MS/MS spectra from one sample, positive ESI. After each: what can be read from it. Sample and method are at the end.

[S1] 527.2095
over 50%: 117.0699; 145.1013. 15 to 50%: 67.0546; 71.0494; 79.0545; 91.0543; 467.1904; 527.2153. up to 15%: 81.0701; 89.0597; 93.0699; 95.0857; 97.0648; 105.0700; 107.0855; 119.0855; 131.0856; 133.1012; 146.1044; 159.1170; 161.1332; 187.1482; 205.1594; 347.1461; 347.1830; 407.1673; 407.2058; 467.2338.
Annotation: By mass alone: 161.1332 C12H17+, 159.1170 C12H15+, 145.1013 C11H13+, 131.0856 C10H11+, 119.0855 C9H11+, 117.0699 C9H9+, 107.0855 C8H11+, 105.0700 C8H9+, 97.0648 C6H9O+, 95.0857 C7H11+, 93.0699 C7H9+, 91.0543 C7H7+, 89.0597 C4H9O2+, 81.0701 C6H9+, 79.0545 C6H7+, 71.0494 C4H7O+, 67.0546 C5H7+. Ranked ion formulas (unconfirmed): C23H36NaO12+, score 0.20; C29H35O7S+, score 0.17. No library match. Retention time: 289 s.

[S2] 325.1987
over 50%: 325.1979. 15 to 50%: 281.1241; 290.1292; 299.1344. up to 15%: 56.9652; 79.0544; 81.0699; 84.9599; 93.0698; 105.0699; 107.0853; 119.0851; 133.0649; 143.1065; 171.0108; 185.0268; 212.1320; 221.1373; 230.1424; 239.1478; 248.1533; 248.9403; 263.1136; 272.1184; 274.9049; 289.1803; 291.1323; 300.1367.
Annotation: Best ion formula, uncertain: C16H30NaO5+. A better scan would help confirm this. Retention time: 289 s.

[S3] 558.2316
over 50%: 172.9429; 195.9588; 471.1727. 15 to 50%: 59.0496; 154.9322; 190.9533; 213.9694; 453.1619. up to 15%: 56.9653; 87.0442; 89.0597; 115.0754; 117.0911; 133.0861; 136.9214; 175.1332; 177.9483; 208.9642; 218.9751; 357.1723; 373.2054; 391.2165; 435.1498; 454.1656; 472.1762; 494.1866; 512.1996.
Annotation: Best ion formula, uncertain: C24H41KNO11+. This ion alone may not settle the call. Much of the strong signal is not assigned to this ion. Retention time: 289 s.

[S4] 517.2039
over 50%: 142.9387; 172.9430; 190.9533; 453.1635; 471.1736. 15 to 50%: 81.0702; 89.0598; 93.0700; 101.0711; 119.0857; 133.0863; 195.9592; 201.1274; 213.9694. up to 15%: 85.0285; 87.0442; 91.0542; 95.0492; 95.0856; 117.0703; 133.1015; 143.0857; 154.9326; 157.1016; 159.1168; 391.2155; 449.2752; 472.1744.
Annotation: By mass alone: 159.1168 C12H15+, 157.1016 C12H13+, 143.0857 C11H11+, 119.0857 C9H11+, 117.0703 C9H9+, 101.0711 C4H9N2O+, 95.0856 C7H11+, 95.0492 C6H7O+, 93.0700 C7H9+, 91.0542 C7H7+, 89.0598 C4H9O2+, 87.0442 C4H7O2+, 85.0285 C4H5O2+, 81.0702 C6H9+. No confident formula. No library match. Retention time: 290 s.

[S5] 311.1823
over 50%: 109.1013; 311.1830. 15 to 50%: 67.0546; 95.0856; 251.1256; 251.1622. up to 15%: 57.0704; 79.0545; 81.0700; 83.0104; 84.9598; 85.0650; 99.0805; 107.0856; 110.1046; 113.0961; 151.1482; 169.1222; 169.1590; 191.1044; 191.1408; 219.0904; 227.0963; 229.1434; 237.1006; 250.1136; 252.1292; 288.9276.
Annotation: Ion C15H28NaO5+, likely [M+Na]+ of C15H28O5; structure open. A better scan would help confirm this. (p = 0.78). Retention time: 292 s.
Annotated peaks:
  57.0704 = C4H9+
  67.0546 = C5H7+
  81.0700 = C6H9+
  83.0104 = C2H4NaO2+
  95.0856 = C7H11+
  107.0856 = C8H11+
  109.1013 = C8H13+
  113.0961 = C7H13O+ loss of C8H15NaO4
  151.1482 = C11H19+ loss of C4H9NaO5
  169.1222 = C10H17O2+ loss of C5H11NaO3
  169.1590 = C11H21O+ loss of C4H7NaO4
  229.1434 = C12H21O4+ loss of C3H7NaO
  251.1256 = C12H20NaO4+ loss of C3H8O
  251.1622 = C13H24NaO3+ loss of C2H4O2
  311.1830 = precursor

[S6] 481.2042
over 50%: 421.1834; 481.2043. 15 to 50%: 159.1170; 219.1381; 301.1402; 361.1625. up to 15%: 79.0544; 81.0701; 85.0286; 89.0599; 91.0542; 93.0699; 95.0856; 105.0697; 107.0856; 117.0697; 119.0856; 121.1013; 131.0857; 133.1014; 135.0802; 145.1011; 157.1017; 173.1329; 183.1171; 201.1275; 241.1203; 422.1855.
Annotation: Ion C22H34NaO10+, likely [M+Na]+ of C22H34O10; structure open. (p = 0.83). Retention time: 292 s.
Annotated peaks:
  79.0544 = C6H7+
  81.0701 = C6H9+
  85.0286 = C4H5O2+
  89.0599 = C4H9O2+
  91.0542 = C7H7+
  93.0699 = C7H9+
  95.0856 = C7H11+
  105.0697 = C8H9+
  107.0856 = C8H11+
  117.0697 = C9H9+
  119.0856 = C9H11+
  121.1013 = C9H13+
  131.0857 = C10H11+
  135.0802 = C9H11O+
  145.1011 = C11H13+
  157.1017 = C12H13+
  159.1170 = C12H15+
  173.1329 = C13H17+
  183.1171 = C14H15+
  201.1275 = C14H17O+
  219.1381 = C14H19O2+
  241.1203 = C14H18NaO2+
  301.1402 = C16H22NaO4+ loss of C6H12O6
  361.1625 = C18H26NaO6+ loss of C4H8O4
  421.1834 = C20H30NaO8+ loss of C2H4O2
  481.2043 = precursor

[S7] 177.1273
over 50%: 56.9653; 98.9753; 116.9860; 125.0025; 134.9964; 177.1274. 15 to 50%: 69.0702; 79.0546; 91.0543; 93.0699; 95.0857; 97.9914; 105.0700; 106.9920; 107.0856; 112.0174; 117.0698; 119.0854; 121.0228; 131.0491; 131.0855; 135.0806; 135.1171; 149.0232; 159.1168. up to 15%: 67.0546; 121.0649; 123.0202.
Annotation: Ion formula C12H17O+; adduct and structure open. Much of the strong signal is not assigned to this ion. Retention time: 292 s.

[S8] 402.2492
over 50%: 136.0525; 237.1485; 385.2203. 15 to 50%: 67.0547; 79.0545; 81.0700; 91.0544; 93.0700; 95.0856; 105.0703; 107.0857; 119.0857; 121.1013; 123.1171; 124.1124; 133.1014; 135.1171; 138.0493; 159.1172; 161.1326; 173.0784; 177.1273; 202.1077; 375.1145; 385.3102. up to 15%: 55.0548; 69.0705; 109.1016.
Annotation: By mass alone: 161.1326 C12H17+, 159.1172 C12H15+, 135.1171 C10H15+, 124.1124 C8H14N+, 123.1171 C9H15+, 121.1013 C9H13+, 119.0857 C9H11+, 109.1016 C8H13+, 107.0857 C8H11+, 105.0703 C8H9+, 95.0856 C7H11+, 93.0700 C7H9+, 91.0544 C7H7+, 81.0700 C6H9+, 79.0545 C6H7+, 69.0705 C5H9+, 67.0547 C5H7+, 55.0548 C4H7+. No confident formula. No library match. Retention time: 293 s.

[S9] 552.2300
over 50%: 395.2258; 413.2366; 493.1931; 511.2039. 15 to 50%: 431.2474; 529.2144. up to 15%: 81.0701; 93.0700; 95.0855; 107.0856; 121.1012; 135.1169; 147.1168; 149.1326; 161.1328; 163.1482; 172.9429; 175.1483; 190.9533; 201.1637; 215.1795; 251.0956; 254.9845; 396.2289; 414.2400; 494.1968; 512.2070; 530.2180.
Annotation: By mass alone: 163.1482 C12H19+, 161.1328 C12H17+, 149.1326 C11H17+, 147.1168 C11H15+, 121.1012 C9H13+, 107.0856 C8H11+, 95.0855 C7H11+, 93.0700 C7H9+, 81.0701 C6H9+. Ranked ion formulas (unconfirmed): C20H40N3NaO11P+, score 0.11. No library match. Retention time: 293 s.

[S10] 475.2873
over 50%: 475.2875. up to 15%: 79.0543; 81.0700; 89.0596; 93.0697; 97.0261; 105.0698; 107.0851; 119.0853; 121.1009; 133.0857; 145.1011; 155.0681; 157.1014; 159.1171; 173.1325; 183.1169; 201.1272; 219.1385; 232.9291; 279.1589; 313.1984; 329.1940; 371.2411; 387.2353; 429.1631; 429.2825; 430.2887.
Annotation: Best ion formula, uncertain: C28H43O4S+. A better scan would help confirm this. (p = 0.75). Retention time: 294 s.
Annotated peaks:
  79.0543 = C6H7+
  81.0700 = C6H9+
  93.0697 = C7H9+
  105.0698 = C8H9+
  107.0851 = C8H11+
  119.0853 = C9H11+
  121.1009 = C9H13+
  157.1014 = C12H13+
  159.1171 = C12H15+
  173.1325 = C13H17+
  183.1169 = C14H15+
  201.1272 = C14H17O+
  219.1385 = C14H19O2+
  279.1589 = C16H23O4+ loss of C12H20S
  313.1984 = C21H29S+ loss of C7H14O4
  329.1940 = C21H29OS+ loss of C7H14O3
  371.2411 = C24H35OS+ loss of C4H8O3
  387.2353 = C24H35O2S+ loss of C4H8O2
  429.2825 = C27H41O2S+ loss of CH2O2
  475.2875 = precursor

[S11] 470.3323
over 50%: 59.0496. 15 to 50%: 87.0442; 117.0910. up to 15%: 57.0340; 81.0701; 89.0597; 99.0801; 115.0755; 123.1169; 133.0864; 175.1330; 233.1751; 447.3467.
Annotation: Best ion formula, uncertain: C22H48NO9+. (p = 0.72). Retention time: 294 s.
Annotated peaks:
  57.0340 = C3H5O+
  59.0496 = C3H7O+
  87.0442 = C4H7O2+
  89.0597 = C4H9O2+
  117.0910 = C6H13O2+
  175.1330 = C9H19O3+
  233.1751 = C12H25O4+

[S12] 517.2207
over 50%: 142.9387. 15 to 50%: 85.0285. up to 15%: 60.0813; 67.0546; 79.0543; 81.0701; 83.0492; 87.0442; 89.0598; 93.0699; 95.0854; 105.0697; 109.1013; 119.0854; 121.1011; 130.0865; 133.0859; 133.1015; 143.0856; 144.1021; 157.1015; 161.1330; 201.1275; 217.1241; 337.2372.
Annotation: By mass alone: 95.0854 C7H11+, 89.0598 C4H9O2+, 85.0285 C4H5O2+, 81.0701 C6H9+. No confident formula. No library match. Retention time: 294 s.

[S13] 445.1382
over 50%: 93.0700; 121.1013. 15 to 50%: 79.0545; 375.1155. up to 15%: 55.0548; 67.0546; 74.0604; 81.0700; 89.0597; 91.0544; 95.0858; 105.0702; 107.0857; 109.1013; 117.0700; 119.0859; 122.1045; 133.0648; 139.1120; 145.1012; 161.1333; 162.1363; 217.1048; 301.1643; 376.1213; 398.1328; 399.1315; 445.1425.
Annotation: By mass alone: 145.1012 C11H13+, 121.1013 C9H13+, 93.0700 C7H9+, 79.0545 C6H7+, 74.0604 C3H8NO+. No confident formula. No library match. Retention time: 294 s.

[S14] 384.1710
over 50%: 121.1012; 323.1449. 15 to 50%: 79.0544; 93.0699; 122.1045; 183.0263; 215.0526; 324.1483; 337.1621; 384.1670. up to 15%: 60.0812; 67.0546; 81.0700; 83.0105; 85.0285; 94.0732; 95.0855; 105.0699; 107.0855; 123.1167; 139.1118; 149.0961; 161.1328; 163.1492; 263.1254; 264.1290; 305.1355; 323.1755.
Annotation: Best ion formula, uncertain: C17H28NaO8+. What was isolated is the M+1 isotope of that ion. (p = 0.65). Retention time: 295 s.

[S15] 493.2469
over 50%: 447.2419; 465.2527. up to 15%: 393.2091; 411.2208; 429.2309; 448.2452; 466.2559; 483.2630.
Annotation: Mass differences fit CO to 465.2527, CH2O2 to 447.2419. No confident formula. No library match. Retention time: 296 s.

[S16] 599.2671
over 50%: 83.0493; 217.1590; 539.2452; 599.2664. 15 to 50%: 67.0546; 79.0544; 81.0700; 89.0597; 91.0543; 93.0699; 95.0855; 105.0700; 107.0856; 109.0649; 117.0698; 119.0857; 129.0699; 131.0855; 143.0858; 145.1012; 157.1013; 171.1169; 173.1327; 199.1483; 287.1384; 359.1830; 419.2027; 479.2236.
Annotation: Mass differences fit C2H4O2 to 539.2452, C6H12O6 to 419.2027. By mass alone: 173.1327 C13H17+, 171.1169 C13H15+, 157.1013 C12H13+, 145.1012 C11H13+, 143.0858 C11H11+, 131.0855 C10H11+, 129.0699 C10H9+, 119.0857 C9H11+, 117.0698 C9H9+, 109.0649 C7H9O+, 107.0856 C8H11+, 105.0700 C8H9+, 95.0855 C7H11+, 93.0699 C7H9+, 91.0543 C7H7+, 89.0597 C4H9O2+, 83.0493 C5H7O+, 81.0700 C6H9+, 79.0544 C6H7+, 67.0546 C5H7+. Ranked ion formulas (unconfirmed): C24H43N2O15+, score 0.15; C27H44NaO13+, score 0.11. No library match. Retention time: 297 s.

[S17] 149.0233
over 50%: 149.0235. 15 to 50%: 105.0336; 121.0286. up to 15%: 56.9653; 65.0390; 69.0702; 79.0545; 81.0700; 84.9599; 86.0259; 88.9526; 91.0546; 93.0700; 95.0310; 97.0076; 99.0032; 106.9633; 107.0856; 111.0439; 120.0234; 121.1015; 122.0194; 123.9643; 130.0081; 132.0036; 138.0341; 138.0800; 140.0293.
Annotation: Ion formula C8H5O3+; adduct and structure open. Retention time: 297 s.

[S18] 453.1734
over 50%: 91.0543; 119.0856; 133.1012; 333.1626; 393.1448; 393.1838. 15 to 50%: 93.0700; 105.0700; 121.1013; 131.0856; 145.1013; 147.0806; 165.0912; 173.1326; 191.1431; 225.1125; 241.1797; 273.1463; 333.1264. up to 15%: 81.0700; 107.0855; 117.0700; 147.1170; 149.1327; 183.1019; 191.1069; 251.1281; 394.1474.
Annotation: Ion C20H30NaO10+, likely [M+Na]+ of C20H30O10; structure open. (p = 0.83). Retention time: 298 s.
Annotated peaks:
  81.0700 = C6H9+
  91.0543 = C7H7+
  93.0700 = C7H9+
  105.0700 = C8H9+
  107.0855 = C8H11+
  117.0700 = C9H9+
  119.0856 = C9H11+
  121.1013 = C9H13+
  131.0856 = C10H11+
  145.1013 = C11H13+
  147.0806 = C10H11O+
  147.1170 = C11H15+
  149.1327 = C11H17+
  165.0912 = C10H13O2+
  173.1326 = C13H17+
  183.1019 = C10H15O3+
  191.1069 = C12H15O2+
  191.1431 = C13H19O+
  225.1125 = C12H17O4+
  241.1797 = C14H25O3+
  251.1281 = C14H19O4+
  273.1463 = C15H22NaO3+ loss of C5H8O7
Chance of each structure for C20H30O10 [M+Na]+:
  0.22 CC(=O)OC(C)CC(CC(CC1CC(OC(C)=O)CC(=O)O1)OC(C)=O)OC(C)=O
  0.04 CC(=O)OCC1C(COC(C)=O)C(COC(C)=O)C(COC(C)=O)C1COC(C)=O
  0.74 not listed

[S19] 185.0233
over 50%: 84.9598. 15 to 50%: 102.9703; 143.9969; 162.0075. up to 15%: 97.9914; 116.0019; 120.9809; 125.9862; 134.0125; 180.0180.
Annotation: Likely calcium adduct ion: CaC5H9N2O3+. (p = 0.93). Retention time: 299 s.

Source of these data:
Species: Homo sapiens
Acquired on: Q Exactive
Study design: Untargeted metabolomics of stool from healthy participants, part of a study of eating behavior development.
Sample metadata: extract: ethanol-water (9:1); method: C18 RP-UHPLC, Q Exactive, positive mode; material: stool; clinical group: healthy
Title: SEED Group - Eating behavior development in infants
